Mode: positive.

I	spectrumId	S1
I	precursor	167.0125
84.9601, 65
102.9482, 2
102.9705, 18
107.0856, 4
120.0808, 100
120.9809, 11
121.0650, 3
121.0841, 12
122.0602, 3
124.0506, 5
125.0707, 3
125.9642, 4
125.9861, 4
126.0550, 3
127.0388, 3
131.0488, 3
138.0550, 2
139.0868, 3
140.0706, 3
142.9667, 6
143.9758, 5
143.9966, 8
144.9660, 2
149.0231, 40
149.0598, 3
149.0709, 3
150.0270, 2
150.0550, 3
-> Not annotated. The spectrum may be mixed. Eluted at 7.7 min. Energy setting: 30.

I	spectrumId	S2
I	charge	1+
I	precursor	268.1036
57.0342, 2
59.0498, 5 C3H7O+
69.0155, 1
81.0703, 7 C6H9+ (C4H5N5O4 lost)
84.0811, 1
87.0443, 1
89.0601, 16 C4H9O2+ (C6H5N5O2 lost)
95.0858, 2
102.0916, 9
103.0764, 1
123.1170, 8
133.0859, 9
136.0617, 100 C5H6N5+ (C5H8O4 lost)
137.0652, 2
143.0941, 2
145.0498, 2
172.9775, 2
193.1390, 2
202.1074, 5
227.1392, 1
268.1055, 2 C10H14N5O4+ (precursor)
-> Tentatively Adenosine, Nc1ncnc2c1ncn2C1OC(CO)C(O)C1O or a related isomer (C10H13N5O4, [M+H]+). Eluted at 7.7 min. Energy setting: 30.
Structure candidates for C10H13N5O4 [M+H]+, most likely first: Adenosine, Nc1ncnc2c1ncn2C1OC(CO)C(O)C1O (33%) | 4-(6-aminopurin-9-yl)-2-(hydroxymethyl)oxolane-3,4-diol, Nc1ncnc2c1ncn2C1(O)COC(CO)C1O (4%) | not listed (63%)

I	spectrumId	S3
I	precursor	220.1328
57.0706, 6 C4H9+ (C9H9NO2 lost)
58.0659, 2
72.0449, 47 C3H6NO+ (C10H12O lost)
86.0604, 8 C4H8NO+ (C9H10O lost)
90.0553, 16 C3H8NO2+ (C10H10 lost)
91.0545, 2
104.1072, 49 C5H14NO+ (C8H4O lost)
105.0700, 2
112.0759, 13 C6H10NO+ (C7H8O lost)
116.0343, 2
116.0708, 5 C5H10NO2+ (C8H8 lost)
119.0856, 2
132.0655, 5
144.0652, 7
149.0960, 71 C10H13O+ (C3H5NO lost)
150.0994, 3
161.0958, 2
162.0758, 24
174.0550, 2
174.9841, 2
175.0870, 1
179.0447, 1
184.0970, 2
198.0005, 1
202.1069, 5
203.1024, 76
205.1586, 5
220.1331, 100 C13H18NO2+ (precursor)
-> Ion formula probably C13H18NO2+. Eluted at 7.7 min. Energy setting: 30.

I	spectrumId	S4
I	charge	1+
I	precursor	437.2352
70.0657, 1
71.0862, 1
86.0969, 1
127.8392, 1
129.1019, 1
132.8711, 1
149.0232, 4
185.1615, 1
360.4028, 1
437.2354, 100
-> Fragments with one fitting formula: 149.0232 C8H5O3+, 86.0969 C5H12N+, 70.0657 C4H8N+. Often a marker: 149.0232 (phthalate), 86.0969 (leucine or isoleucine immonium), 70.0657 (proline immonium); isomers are possible. Eluted at 7.8 min. Energy setting: 30.

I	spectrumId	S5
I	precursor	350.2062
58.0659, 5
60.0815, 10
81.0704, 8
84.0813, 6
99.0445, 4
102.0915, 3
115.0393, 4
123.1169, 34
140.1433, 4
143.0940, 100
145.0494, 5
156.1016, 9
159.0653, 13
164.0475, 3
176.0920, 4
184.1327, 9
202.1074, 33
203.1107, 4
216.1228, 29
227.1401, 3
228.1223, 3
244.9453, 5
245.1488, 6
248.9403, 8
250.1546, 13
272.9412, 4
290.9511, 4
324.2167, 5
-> Fragments with one fitting formula: 159.0653 C7H11O4+, 123.1169 C9H15+, 84.0813 C5H10N+, 81.0704 C6H9+. Formula candidates: C18H28N3O4+ (56% of fragment height). Eluted at 7.9 min. Energy setting: 30.

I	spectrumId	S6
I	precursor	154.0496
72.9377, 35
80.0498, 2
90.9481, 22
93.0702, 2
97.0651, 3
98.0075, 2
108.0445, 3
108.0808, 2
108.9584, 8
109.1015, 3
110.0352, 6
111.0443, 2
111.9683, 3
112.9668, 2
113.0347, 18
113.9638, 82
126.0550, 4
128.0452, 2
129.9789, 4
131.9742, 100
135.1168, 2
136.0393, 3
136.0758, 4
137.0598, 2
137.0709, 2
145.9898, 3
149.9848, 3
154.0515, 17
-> Likely inorganic or metal-containing ion. The spectrum may be mixed. Eluted at 7.9 min. Energy setting: 30.

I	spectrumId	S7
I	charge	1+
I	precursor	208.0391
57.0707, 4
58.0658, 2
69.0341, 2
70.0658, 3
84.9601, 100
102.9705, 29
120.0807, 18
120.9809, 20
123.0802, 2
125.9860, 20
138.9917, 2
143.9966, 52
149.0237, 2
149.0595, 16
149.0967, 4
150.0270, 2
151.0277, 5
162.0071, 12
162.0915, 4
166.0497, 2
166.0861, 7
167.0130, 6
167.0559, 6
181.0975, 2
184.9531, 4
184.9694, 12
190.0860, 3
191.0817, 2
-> Likely calcium adduct ion: CaC7H10N3O2+. The spectrum may be mixed. Eluted at 7.9 min. Energy setting: 30.

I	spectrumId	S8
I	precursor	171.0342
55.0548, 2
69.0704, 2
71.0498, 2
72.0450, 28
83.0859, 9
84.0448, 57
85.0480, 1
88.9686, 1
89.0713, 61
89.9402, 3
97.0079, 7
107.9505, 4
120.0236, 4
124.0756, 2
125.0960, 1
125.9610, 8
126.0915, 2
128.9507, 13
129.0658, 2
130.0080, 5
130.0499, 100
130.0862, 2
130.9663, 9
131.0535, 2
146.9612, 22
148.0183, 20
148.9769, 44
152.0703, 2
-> Fragments with one fitting formula: 84.0448 C4H6NO+. Often a marker: 84.0448 (glutamate or glutamine fragment); isomers are possible. The spectrum may be mixed. Eluted at 7.9 min. Energy setting: 30.

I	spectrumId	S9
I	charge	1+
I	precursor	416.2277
81.0703, 4
84.0814, 3
99.0441, 1
102.0912, 3
115.0390, 2
123.1169, 31 C9H15+
124.1203, 1
159.0652, 12 C7H11O4+
176.0918, 6 C7H14NO4+
216.1228, 100 C10H18NO4+
217.1266, 6
242.1381, 5
416.2272, 9 C20H34NO8+ (precursor)
-> Ion C20H34NO8+, likely [M+H]+ of C20H33NO8; structure open. Eluted at 7.9 min. Energy setting: 30.
Structure candidates for C20H33NO8 [M+H]+, most likely first: COC(=O)CCC(=O)OCCN1C(C)(C)CC(OC(=O)CCC(=O)O)CC1(C)C (in silico) (13%) | not listed (87%)

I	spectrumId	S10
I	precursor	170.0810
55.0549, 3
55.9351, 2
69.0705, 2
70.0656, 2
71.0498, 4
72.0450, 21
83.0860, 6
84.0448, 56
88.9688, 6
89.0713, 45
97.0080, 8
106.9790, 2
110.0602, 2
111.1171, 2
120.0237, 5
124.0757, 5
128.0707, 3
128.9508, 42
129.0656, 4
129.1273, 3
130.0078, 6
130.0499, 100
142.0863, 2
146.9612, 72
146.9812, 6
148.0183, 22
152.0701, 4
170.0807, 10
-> Composition C8H12NO3+; not identified further. This ion alone may not settle the call. The spectrum may be mixed. Eluted at 7.9 min. Energy setting: 30.

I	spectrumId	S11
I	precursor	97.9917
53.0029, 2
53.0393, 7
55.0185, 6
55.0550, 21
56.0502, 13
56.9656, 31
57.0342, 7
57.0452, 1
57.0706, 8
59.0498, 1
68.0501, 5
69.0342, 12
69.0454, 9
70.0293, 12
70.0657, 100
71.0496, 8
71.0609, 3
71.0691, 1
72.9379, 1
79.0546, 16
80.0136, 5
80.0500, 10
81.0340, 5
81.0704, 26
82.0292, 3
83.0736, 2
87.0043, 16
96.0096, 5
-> No annotation. The spectrum may be mixed. Eluted at 8.0 min. Energy setting: 30.

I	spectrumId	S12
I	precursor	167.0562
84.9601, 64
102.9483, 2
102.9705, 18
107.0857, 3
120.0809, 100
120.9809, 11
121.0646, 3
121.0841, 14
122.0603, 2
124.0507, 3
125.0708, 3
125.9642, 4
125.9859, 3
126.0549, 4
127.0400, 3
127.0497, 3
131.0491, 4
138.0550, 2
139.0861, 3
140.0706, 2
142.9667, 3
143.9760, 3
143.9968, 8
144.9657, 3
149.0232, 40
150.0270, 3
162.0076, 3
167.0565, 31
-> Ion formula probably C6H7N4O2+. This spectrum alone may not be enough to confirm it. Some main peaks are unassigned, so the spectrum may be mixed. The spectrum may be mixed. Eluted at 8.1 min. Energy setting: 30.

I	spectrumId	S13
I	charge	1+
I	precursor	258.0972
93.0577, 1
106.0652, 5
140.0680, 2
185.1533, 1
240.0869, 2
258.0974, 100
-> Precursor loses H2O to 240.0869. Fragments with one fitting formula: 106.0652 C7H8N+. Eluted at 8.1 min. Energy setting: 30.

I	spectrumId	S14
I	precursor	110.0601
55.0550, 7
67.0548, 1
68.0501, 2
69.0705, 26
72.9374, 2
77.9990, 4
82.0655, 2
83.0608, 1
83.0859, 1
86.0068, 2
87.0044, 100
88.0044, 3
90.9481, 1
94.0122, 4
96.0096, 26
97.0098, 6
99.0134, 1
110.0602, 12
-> Ion formula probably C6H8NO+. Possibly formed in the source. Some main peaks are unassigned, so the spectrum may be mixed. The spectrum may be mixed. Eluted at 8.1 min. Energy setting: 30.

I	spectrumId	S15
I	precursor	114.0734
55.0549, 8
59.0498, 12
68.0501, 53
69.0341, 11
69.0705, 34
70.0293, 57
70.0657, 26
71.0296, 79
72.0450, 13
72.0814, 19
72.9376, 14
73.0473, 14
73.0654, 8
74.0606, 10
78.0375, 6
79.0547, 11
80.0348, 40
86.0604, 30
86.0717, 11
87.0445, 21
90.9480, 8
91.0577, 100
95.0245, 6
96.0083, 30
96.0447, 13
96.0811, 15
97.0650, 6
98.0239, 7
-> Not annotated. The spectrum may be mixed. Eluted at 8.1 min. Energy setting: 30.

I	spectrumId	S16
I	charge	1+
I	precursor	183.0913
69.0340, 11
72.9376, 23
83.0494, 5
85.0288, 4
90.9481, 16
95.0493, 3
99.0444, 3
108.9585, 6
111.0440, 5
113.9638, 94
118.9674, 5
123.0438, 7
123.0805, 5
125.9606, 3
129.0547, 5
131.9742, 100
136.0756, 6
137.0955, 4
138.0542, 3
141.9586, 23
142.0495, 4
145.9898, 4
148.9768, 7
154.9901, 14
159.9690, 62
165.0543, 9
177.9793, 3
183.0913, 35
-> Likely inorganic or metal-containing ion. The spectrum may be mixed. Eluted at 8.2 min. Energy setting: 30.

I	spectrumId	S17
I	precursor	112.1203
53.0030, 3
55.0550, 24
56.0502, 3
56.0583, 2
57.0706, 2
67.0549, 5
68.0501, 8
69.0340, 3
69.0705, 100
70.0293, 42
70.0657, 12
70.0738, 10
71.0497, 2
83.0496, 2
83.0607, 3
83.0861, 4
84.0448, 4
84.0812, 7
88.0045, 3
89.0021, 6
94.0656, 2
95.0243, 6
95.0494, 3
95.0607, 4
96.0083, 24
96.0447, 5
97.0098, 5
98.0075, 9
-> Unassigned. The spectrum may be mixed. Eluted at 8.2 min. Energy setting: 30.

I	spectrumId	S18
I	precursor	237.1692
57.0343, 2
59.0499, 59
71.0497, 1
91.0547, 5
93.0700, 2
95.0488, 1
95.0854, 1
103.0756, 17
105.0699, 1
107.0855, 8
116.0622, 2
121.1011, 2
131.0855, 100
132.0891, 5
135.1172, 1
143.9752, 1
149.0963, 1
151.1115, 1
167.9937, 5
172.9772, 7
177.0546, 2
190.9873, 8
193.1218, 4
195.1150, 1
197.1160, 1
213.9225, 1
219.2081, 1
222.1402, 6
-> Ion formula probably C11H25O5+. This spectrum alone may not be enough to confirm it. Some main peaks are unassigned, so the spectrum may be mixed. The spectrum may be mixed. Eluted at 8.2 min. Energy setting: 30.

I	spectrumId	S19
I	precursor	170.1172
55.0550, 18 C4H7+ (C5H9NO2 lost)
57.0706, 6 C4H9+ (C5H7NO2 lost)
67.0548, 15 C5H7+ (C4H9NO2 lost)
72.0450, 21 C3H6NO+ (C6H10O lost)
79.0547, 14 C6H7+ (C3H9NO2 lost)
81.0703, 7 C6H9+ (C3H7NO2 lost)
83.0860, 44 C6H11+ (C3H5NO2 lost)
84.0448, 58 C4H6NO+ (C5H10O lost)
86.0604, 8 C4H8NO+ (C5H8O lost)
89.0713, 44
93.0702, 13 C7H9+ (C2H7NO2 lost)
97.0078, 7
97.1015, 66 C7H13+ (C2H3NO2 lost)
100.1123, 9 C6H14N+ (C3H2O2 lost)
107.0857, 59 C8H11+ (CH5NO2 lost)
109.1014, 8 C8H13+ (CH3NO2 lost)
124.1121, 36 C8H14N+ (CH2O2 lost)
125.0961, 67 C8H13O+ (CH3NO lost)
128.9507, 34
130.0498, 100
135.0803, 32 C9H11O+ (H2O + NH3 lost)
142.1225, 30 C8H16NO+ (CO lost)
146.9612, 63
146.9812, 6
148.0183, 20
152.1066, 5 C9H14NO+ (H2O lost)
153.0909, 16 C9H13O2+ (NH3 lost)
170.1174, 69 C9H16NO2+ (precursor)
-> Composition C9H16NO2+; not identified further. The spectrum may be mixed. Eluted at 8.2 min. Energy setting: 30.

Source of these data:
Species: Mus musculus
Acquired on: Thermo Q Exactive Orbitrap
Time: day 21 after surgery
Material: kidney
Treatment: unilateral ischemia-reperfusion (UIR)
Strain: C57BL/6
Method: positive mode
This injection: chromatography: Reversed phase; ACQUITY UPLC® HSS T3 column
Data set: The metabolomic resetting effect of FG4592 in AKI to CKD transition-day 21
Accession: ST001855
